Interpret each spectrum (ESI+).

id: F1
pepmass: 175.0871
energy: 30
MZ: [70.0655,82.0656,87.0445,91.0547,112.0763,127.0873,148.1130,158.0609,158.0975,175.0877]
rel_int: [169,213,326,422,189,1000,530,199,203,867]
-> Precursor loses NH3 to 158.0609. Assigned ions: 91.0547 C7H7+, 82.0656 C5H8N+. C10H11N2O+; most likely C10H10N2O as [M+H]+. No structure assigned.

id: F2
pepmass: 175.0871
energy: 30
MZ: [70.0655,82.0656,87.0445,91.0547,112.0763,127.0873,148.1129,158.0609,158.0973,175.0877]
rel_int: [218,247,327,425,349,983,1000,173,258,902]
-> Precursor loses NH3 to 158.0609. Fragments: 91.0547 C7H7+, 82.0656 C5H8N+. Best ion formula, uncertain: C10H11N2O+.

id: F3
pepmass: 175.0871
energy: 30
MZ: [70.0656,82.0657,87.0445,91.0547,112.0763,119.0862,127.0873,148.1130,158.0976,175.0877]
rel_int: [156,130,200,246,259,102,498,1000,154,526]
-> Best ion formula, uncertain: C10H11N2O+.

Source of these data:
Instrument: Thermo Orbitrap Exploris 480
Clinical group: ME/CFS patient
Material: feces
Extract: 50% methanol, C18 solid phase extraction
Sample: chromatography: Reversed phase; CORTECS UPLC T3 (50 x 2.1mm, 1.6um); condition: MECFS; sample source: Fecal sample
Project: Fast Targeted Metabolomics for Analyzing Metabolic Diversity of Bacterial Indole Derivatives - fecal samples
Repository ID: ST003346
